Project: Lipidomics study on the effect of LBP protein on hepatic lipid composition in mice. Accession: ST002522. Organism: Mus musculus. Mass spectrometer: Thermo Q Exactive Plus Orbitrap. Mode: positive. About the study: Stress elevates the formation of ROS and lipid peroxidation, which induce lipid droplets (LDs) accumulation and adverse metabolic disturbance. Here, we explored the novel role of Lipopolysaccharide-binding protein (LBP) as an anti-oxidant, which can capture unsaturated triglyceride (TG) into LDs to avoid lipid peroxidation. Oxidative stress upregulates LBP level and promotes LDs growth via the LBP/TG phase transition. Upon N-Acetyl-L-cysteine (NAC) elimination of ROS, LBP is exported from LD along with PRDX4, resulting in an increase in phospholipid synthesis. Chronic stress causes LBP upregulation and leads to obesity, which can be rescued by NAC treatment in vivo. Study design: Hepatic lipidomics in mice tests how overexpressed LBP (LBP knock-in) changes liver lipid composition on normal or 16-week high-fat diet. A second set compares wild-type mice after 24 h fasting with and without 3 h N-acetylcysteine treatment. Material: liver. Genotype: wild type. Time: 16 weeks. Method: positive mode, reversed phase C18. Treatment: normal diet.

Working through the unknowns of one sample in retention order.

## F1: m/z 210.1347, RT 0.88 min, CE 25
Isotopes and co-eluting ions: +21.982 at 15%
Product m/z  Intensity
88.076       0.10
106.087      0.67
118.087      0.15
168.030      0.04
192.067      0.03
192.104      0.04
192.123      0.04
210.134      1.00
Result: Candidate ion formulas, none certain: C8H20NO5+, score 0.91. If right, neutral C8H19NO5, [M+H]+. Assuming C8H20NO5+: fragments: 118.087 C5H12NO2+, 106.087 C4H12NO2+, 88.076 C4H10NO+. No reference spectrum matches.

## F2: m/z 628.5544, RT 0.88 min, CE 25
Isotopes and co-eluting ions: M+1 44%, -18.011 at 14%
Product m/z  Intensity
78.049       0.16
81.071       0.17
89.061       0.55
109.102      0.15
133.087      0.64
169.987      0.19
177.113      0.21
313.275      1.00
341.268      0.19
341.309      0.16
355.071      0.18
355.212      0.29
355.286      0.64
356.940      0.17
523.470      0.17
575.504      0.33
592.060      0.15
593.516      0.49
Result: Ion C37H74NO6+, likely [M+NH4]+ of C37H70O6; structure open.

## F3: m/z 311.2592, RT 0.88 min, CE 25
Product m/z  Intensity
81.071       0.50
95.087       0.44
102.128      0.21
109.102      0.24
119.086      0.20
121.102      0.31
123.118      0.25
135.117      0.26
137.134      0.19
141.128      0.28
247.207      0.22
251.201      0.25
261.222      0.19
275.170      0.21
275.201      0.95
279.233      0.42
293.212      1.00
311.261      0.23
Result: Ion formula C19H35O3+; adduct and structure open. A better scan would help confirm this. The spectrum may be mixed.
Peak formulas, by exact mass: 81.071 = C6H9+ | 95.087 = C7H11+ | 109.102 = C8H13+ | 119.086 = C9H11+ | 121.102 = C9H13+ | 123.118 = C9H15+ | 135.117 = C10H15+ | 137.134 = C10H17+ | 141.128 = C9H17O+ | 247.207 = C17H27O+ loss of C2H8O2 | 279.233 = C18H31O2+ loss of CH4O | 311.261 = precursor

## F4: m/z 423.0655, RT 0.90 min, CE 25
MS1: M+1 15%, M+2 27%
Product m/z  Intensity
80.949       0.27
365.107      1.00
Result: Reads as metal adduct ion.

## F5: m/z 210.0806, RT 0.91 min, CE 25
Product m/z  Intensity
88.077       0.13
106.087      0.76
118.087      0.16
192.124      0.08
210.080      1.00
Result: Tentative composition C7H16NO4S+. The spectrum may be mixed.
Peak formulas, by exact mass: 88.077 = C4H10NO+ | 106.087 = C4H12NO2+ | 118.087 = C5H12NO2+ loss of C2H4O2S | 210.080 = precursor
Structure candidates, most likely first: 3-[bis(2-hydroxyethyl)amino]propane-1-sulfonic acid, O=S(=O)(O)CCCN(CCO)CCO as [M+H-H2O]+: 25% | 2-[bis(2-hydroxyethyl)amino]-3-sulfanylpropanoic acid, O=C(O)C(CS)N(CCO)CCO as [M+H]+: 9% | something else: 66%

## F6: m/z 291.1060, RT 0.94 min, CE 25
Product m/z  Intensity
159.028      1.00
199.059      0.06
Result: Tentative composition C10H20NaO8+. Another ion of the same compound would help confirm this. The spectrum may be mixed.
Peak formulas, by exact mass: 159.028 = C4H8NaO5+ | 199.059 = C7H12NaO5+ loss of C3H8O3

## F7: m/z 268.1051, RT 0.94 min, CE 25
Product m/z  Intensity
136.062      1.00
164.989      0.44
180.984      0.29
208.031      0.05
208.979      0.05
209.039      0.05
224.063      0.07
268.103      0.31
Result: Ion formula C10H14N5O4+; adduct and structure open. A better scan would help confirm this. The spectrum may be mixed.
Peak formulas, by exact mass: 136.062 = C5H6N5+ | 268.103 = precursor
Structure candidates for C10H13N5O4 [M+H]+, most likely first: Adenosine, Nc1ncnc2c1ncn2C1OC(CO)C(O)C1O: 28% | 2-(6-aminopurin-9-yl)-5-methoxyoxolane-3,4-diol, COC1OC(n2cnc3c(N)ncnc32)C(O)C1O: 6% | 2-(hydroxymethyl)-5-(2-imino-1H-purin-9-yl)oxolane-3,4-diol, N=c1nc2c(c[nH]1)ncn2C1OC(CO)C(O)C1O: 3% | something else: 63%

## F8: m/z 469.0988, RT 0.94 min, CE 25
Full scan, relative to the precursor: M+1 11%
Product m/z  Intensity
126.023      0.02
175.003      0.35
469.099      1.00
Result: Candidate ion formulas, none certain: C14H22N4O12P+, score 0.30. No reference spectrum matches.

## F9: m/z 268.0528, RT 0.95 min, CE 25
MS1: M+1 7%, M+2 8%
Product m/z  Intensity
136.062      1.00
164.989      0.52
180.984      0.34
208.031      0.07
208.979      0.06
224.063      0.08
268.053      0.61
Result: Ion formula C9H15KN3O2S+; adduct and structure open. Another ion of the same compound would help confirm this.

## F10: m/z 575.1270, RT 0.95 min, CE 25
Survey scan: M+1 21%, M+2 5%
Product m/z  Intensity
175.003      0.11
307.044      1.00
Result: Tentative composition C20H24KN8O10+. Another ion of the same compound would help confirm this.

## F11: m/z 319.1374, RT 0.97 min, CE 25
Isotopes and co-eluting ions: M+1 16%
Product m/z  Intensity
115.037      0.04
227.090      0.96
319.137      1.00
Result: Tentative composition C12H24NaO8+.

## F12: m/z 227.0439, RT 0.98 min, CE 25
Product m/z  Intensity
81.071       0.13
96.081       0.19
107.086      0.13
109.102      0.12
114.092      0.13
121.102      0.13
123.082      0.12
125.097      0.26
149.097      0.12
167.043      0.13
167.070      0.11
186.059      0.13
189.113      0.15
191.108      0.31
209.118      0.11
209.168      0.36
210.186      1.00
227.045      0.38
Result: No confident formula. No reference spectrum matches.

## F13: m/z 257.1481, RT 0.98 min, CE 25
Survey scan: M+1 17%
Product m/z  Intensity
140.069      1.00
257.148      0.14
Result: Ion formula C10H22N2NaO4+; adduct and structure open. Another ion of the same compound would help confirm this.
Peak formulas, by exact mass: 140.069 = C5H11NNaO2+ | 257.148 = precursor

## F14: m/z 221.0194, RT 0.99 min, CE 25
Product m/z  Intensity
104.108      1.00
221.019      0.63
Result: Ion formula C5H11NaO6P+; adduct and structure open. Possibly formed in the source. Some main peaks are unassigned, so the spectrum may be mixed.

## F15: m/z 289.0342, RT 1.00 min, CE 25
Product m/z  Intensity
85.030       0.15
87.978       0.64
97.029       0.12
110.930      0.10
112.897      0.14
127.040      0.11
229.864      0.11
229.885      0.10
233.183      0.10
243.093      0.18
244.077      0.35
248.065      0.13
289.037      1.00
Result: Tentative composition C10H10KN4O4+. Another ion of the same compound would help confirm this.

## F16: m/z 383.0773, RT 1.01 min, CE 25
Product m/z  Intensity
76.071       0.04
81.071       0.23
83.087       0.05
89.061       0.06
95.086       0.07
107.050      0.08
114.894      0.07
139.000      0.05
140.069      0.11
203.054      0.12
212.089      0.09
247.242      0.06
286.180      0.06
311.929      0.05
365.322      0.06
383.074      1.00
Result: Low-mass fragments fit 107.050 C7H7O+, 95.086 C7H11+, 89.061 C4H9O2+, 81.071 C6H9+. Candidate ion formulas, none certain: C18H15ClF3N2O2+, score 0.17. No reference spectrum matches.

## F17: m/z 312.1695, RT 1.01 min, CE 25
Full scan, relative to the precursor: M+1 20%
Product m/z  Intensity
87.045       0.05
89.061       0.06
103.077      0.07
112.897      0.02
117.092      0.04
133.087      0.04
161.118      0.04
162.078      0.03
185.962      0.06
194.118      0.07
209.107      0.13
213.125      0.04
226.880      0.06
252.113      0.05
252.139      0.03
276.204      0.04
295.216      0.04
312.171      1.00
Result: Low-mass fragments fit 161.118 C8H17O3+, 133.087 C6H13O3+, 117.092 C6H13O2+, 103.077 C5H11O2+, 89.061 C4H9O2+, 87.045 C4H7O2+. No confident formula. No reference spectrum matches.

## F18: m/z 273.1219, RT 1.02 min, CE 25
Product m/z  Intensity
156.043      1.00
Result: Tentative composition C10H22KN2O4+. Another ion of the same compound would help confirm this.
Peak formulas, by exact mass: 156.043 = C5H11KNO2+

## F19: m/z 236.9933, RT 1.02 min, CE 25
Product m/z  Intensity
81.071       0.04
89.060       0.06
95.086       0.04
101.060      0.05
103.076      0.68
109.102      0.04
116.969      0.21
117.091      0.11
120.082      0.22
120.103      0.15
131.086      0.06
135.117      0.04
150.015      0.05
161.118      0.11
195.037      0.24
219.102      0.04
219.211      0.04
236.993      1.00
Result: No confident formula. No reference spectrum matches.

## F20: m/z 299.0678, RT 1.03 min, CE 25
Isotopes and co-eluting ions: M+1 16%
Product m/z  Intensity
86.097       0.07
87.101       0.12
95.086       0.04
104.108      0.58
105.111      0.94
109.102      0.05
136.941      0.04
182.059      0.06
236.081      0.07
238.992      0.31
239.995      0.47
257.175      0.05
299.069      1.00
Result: Neutral losses: C3H9N to 239.995. Low-mass fragments fit 109.102 C8H13+, 86.097 C5H12N+. No confident formula. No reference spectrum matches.

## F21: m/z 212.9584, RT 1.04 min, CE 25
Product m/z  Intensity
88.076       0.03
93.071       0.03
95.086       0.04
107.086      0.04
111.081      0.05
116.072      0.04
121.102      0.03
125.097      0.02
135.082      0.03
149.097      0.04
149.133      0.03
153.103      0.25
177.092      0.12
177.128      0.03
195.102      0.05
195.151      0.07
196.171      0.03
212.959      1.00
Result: No confident formula. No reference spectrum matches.

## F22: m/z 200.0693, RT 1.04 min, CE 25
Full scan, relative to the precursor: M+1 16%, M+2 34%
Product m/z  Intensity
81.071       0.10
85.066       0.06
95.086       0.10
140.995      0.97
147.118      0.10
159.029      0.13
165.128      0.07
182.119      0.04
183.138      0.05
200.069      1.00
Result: Neutral losses: C3H9N to 140.995. Low-mass fragments fit 85.066 C5H9O+, 81.071 C6H9+. No confident formula. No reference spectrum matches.

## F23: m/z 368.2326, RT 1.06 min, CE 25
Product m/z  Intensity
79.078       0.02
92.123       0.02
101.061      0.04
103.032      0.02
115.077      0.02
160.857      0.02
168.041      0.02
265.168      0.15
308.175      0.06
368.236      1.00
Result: Low-mass fragments fit 115.077 C6H11O2+, 101.061 C5H9O2+. No confident formula. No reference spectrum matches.

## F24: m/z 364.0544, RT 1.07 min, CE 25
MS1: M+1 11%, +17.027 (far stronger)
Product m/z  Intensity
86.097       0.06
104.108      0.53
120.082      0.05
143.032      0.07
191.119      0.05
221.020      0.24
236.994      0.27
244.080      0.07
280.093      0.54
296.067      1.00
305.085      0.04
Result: Tentative composition C9H21KNNaO8P+. Another ion of the same compound would help confirm this.

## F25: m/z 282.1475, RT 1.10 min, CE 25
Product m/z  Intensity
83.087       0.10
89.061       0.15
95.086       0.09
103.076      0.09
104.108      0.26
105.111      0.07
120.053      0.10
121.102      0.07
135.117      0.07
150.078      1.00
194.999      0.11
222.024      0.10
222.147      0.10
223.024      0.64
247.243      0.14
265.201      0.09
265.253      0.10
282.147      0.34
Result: Low-mass fragments fit 121.102 C9H13+, 104.108 C5H14NO+, 103.076 C5H11O2+, 95.086 C7H11+, 89.061 C4H9O2+, 83.087 C6H11+. No confident formula. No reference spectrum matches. The spectrum may be mixed.
